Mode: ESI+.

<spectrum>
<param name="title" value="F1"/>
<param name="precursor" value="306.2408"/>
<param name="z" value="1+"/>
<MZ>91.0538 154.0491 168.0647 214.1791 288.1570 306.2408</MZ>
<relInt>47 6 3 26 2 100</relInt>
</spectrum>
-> Low-mass fragments fit 91.0538 C7H7+. Commonly read as 91.0538 (benzyl or tropylium), though other structures fit. No formula scored well. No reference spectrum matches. Retention 6.3 min.

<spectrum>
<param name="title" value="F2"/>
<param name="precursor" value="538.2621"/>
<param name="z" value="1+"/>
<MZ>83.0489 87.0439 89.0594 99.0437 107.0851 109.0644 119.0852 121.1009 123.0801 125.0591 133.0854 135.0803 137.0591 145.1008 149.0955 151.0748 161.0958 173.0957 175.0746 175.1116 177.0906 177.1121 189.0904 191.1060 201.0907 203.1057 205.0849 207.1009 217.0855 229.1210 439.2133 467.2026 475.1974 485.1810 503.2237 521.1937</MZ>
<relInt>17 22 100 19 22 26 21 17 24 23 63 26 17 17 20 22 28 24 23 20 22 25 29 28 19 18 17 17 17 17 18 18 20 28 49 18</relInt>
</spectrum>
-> Low-mass fragments fit 151.0748 C9H11O2+, 149.0955 C10H13O+, 145.1008 C11H13+, 135.0803 C9H11O+, 133.0854 C6H13O3+, 125.0591 C7H9O2+, 123.0801 C8H11O+, 121.1009 C9H13+, 119.0852 C9H11+, 109.0644 C7H9O+, 107.0851 C8H11+, 99.0437 C5H7O2+, 89.0594 C4H9O2+, 87.0439 C4H7O2+, 83.0489 C5H7O+. Commonly read as 133.0854 (polyethylene glycol unit), 89.0594 (polyethylene glycol unit), though other structures fit. No formula scored well. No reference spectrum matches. Retention 6.3 min.

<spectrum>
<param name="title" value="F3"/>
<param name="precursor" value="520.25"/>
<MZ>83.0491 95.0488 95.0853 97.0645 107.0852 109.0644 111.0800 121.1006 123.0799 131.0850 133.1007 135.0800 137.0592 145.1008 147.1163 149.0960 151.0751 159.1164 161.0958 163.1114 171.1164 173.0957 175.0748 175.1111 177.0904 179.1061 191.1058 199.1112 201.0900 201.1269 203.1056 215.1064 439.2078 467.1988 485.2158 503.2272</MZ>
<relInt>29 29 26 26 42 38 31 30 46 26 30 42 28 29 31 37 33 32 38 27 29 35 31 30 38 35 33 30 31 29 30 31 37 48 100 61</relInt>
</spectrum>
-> Low-mass fragments fit 171.1164 C13H15+, 163.1114 C11H15O+, 159.1164 C12H15+, 151.0751 C9H11O2+, 149.0960 C10H13O+, 147.1163 C11H15+, 145.1008 C11H13+, 137.0592 C8H9O2+, 135.0800 C9H11O+, 133.1007 C10H13+, 131.0850 C10H11+, 123.0799 C8H11O+, 121.1006 C9H13+, 111.0800 C7H11O+, 109.0644 C7H9O+, 107.0852 C8H11+, 97.0645 C6H9O+, 95.0853 C7H11+, 95.0488 C6H7O+, 83.0491 C5H7O+. No formula scored well. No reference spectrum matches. Retention 6.8 min.

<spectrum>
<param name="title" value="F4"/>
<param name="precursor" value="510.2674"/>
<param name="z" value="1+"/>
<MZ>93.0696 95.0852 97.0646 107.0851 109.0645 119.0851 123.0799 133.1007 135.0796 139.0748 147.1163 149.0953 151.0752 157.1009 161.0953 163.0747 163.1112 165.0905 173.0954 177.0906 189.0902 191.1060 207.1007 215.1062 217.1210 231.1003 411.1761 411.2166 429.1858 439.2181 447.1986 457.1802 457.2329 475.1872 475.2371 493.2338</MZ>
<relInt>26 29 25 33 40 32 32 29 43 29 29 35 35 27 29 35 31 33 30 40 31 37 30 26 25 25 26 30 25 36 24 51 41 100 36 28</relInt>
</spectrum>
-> Low-mass fragments fit 165.0905 C10H13O2+, 163.1112 C11H15O+, 157.1009 C12H13+, 151.0752 C9H11O2+, 149.0953 C10H13O+, 147.1163 C11H15+, 139.0748 C8H11O2+, 135.0796 C9H11O+, 133.1007 C10H13+, 123.0799 C8H11O+, 119.0851 C9H11+, 109.0645 C7H9O+, 107.0851 C8H11+, 97.0646 C6H9O+, 95.0852 C7H11+, 93.0696 C7H9+. No formula scored well. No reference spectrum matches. Retention 6.5 min.

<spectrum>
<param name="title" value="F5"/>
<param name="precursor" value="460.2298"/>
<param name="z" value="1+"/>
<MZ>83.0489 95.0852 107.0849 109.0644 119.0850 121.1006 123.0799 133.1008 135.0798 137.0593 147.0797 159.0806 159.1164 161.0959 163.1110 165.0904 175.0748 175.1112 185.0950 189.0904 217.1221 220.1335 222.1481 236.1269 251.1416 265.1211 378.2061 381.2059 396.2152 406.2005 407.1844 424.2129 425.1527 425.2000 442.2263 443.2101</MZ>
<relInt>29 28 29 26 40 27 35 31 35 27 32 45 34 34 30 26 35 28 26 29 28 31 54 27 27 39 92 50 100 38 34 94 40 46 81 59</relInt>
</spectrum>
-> Low-mass fragments fit 165.0904 C10H13O2+, 163.1110 C11H15O+, 159.1164 C12H15+, 137.0593 C8H9O2+, 135.0798 C9H11O+, 133.1008 C10H13+, 123.0799 C8H11O+, 121.1006 C9H13+, 119.0850 C9H11+, 109.0644 C7H9O+, 107.0849 C8H11+, 95.0852 C7H11+, 83.0489 C5H7O+. No formula scored well. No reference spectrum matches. Retention 7.1 min.

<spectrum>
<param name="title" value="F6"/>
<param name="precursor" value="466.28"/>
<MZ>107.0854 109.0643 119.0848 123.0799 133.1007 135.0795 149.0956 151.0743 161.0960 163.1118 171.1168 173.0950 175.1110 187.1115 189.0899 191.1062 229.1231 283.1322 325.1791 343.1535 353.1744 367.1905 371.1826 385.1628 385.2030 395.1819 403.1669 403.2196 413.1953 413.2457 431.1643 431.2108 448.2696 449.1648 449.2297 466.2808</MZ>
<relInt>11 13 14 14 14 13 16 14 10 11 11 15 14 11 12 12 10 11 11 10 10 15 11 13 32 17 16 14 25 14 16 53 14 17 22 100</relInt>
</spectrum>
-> Low-mass fragments fit 149.0956 C10H13O+, 135.0795 C9H11O+, 133.1007 C10H13+, 123.0799 C8H11O+, 119.0848 C9H11+, 109.0643 C7H9O+, 107.0854 C8H11+. No formula scored well. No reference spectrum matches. Retention 6.8 min.

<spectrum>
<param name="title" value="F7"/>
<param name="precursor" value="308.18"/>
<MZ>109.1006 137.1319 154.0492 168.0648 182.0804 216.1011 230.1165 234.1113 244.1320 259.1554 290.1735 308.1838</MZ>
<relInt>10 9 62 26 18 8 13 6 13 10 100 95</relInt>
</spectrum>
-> Low-mass fragments fit 137.1319 C10H17+, 109.1006 C8H13+. No formula scored well. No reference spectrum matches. Retention 6.3 min.

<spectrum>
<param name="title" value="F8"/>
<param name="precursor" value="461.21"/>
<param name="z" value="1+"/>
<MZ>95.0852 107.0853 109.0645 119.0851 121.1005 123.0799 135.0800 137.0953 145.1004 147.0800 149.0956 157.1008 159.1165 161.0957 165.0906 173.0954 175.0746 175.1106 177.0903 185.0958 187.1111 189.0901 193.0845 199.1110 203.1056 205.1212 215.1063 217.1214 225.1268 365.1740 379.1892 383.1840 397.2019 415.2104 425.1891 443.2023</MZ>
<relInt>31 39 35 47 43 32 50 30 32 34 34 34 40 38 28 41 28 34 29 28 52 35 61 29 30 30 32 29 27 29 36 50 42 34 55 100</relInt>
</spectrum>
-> Low-mass fragments fit 165.0906 C10H13O2+, 159.1165 C12H15+, 157.1008 C12H13+, 149.0956 C10H13O+, 145.1004 C11H13+, 137.0953 C9H13O+, 135.0800 C9H11O+, 123.0799 C8H11O+, 121.1005 C9H13+, 119.0851 C9H11+, 109.0645 C7H9O+, 107.0853 C8H11+, 95.0852 C7H11+. No formula scored well. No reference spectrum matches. Retention 6.7 min.

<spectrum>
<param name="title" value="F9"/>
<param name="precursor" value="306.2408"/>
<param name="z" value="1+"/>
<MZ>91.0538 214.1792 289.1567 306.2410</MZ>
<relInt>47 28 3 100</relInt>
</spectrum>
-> Low-mass fragments fit 91.0538 C7H7+. Commonly read as 91.0538 (benzyl or tropylium), though other structures fit. No formula scored well. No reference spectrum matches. Retention 7.0 min.

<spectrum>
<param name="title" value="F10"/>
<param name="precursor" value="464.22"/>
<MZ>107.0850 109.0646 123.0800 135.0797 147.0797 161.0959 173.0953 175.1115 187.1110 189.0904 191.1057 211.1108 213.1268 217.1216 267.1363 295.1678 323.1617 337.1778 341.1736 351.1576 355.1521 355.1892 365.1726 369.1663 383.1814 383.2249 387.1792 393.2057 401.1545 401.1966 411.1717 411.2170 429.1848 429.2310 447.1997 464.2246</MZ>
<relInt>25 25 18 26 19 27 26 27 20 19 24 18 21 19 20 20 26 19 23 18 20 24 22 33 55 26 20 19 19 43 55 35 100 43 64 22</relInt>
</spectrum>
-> Low-mass fragments fit 135.0797 C9H11O+, 123.0800 C8H11O+, 109.0646 C7H9O+, 107.0850 C8H11+. No formula scored well. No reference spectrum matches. Retention 7.0 min.

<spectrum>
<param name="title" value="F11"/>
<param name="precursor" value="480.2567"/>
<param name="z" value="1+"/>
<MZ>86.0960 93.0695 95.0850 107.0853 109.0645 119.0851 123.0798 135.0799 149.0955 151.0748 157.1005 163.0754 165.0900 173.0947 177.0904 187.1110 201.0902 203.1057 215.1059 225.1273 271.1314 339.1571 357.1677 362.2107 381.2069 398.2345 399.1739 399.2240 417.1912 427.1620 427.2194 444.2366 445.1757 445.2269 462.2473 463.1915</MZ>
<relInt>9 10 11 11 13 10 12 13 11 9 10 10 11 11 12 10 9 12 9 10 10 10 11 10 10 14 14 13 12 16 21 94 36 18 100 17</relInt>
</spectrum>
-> Low-mass fragments fit 157.1005 C12H13+, 151.0748 C9H11O2+, 149.0955 C10H13O+, 135.0799 C9H11O+, 123.0798 C8H11O+, 119.0851 C9H11+, 109.0645 C7H9O+, 107.0853 C8H11+, 95.0850 C7H11+, 93.0695 C7H9+, 86.0960 C5H12N+. No formula scored well. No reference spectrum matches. Retention 6.4 min.

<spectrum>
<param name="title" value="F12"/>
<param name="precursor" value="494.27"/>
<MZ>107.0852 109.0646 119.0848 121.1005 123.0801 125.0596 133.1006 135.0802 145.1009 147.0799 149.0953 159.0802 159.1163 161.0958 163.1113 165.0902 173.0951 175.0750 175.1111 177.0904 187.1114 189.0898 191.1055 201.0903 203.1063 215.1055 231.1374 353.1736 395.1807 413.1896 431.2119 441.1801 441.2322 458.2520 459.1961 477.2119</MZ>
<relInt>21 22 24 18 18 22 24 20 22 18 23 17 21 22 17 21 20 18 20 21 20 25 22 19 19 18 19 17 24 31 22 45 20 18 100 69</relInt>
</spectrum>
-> Low-mass fragments fit 163.1113 C11H15O+, 159.1163 C12H15+, 149.0953 C10H13O+, 145.1009 C11H13+, 135.0802 C9H11O+, 133.1006 C10H13+, 125.0596 C7H9O2+, 123.0801 C8H11O+, 121.1005 C9H13+, 119.0848 C9H11+, 109.0646 C7H9O+, 107.0852 C8H11+. No formula scored well. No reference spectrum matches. Retention 6.9 min.

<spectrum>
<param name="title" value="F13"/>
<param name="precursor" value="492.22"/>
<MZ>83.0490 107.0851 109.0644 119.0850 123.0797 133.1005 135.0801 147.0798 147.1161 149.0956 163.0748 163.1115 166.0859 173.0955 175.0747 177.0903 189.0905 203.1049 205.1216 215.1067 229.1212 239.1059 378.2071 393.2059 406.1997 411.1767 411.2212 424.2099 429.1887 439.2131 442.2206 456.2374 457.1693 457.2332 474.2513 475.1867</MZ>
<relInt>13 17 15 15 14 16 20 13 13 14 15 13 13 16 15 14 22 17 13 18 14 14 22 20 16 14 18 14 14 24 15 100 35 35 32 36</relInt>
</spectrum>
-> Low-mass fragments fit 166.0859 C9H12NO2+, 163.1115 C11H15O+, 149.0956 C10H13O+, 147.1161 C11H15+, 135.0801 C9H11O+, 133.1005 C10H13+, 123.0797 C8H11O+, 119.0850 C9H11+, 109.0644 C7H9O+, 107.0851 C8H11+, 83.0490 C5H7O+. No formula scored well. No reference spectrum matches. Retention 6.9 min.

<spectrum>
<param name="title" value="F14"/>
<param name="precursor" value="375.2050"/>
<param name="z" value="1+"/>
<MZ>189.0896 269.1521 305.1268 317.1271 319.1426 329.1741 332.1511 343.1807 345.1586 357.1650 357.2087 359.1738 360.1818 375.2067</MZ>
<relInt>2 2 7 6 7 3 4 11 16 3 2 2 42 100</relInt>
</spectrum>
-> No formula scored well. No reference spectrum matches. Retention 7.0 min.

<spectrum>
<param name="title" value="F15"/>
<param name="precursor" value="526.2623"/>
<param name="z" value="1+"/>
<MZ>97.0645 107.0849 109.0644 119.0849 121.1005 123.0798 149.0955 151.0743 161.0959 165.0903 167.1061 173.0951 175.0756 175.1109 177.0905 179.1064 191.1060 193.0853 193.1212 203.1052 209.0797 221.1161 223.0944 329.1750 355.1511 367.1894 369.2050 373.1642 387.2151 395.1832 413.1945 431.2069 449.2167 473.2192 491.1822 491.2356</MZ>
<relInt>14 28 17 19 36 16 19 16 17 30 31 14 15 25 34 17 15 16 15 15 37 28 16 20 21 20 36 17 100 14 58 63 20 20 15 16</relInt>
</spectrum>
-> Low-mass fragments fit 167.1061 C10H15O2+, 149.0955 C10H13O+, 123.0798 C8H11O+, 121.1005 C9H13+, 119.0849 C9H11+, 109.0644 C7H9O+, 107.0849 C8H11+, 97.0645 C6H9O+. No formula scored well. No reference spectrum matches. Retention 6.6 min.

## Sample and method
Source given for the study: environmental samples
Acquired on: Q Exactive
Sample: setting: Amazon rain-forest soil; material: soil dissolved organic matter; method: C18 reverse phase, positive mode, Q Exactive; extract: solid phase extraction (PPL), methanol
Study: Soil DOM
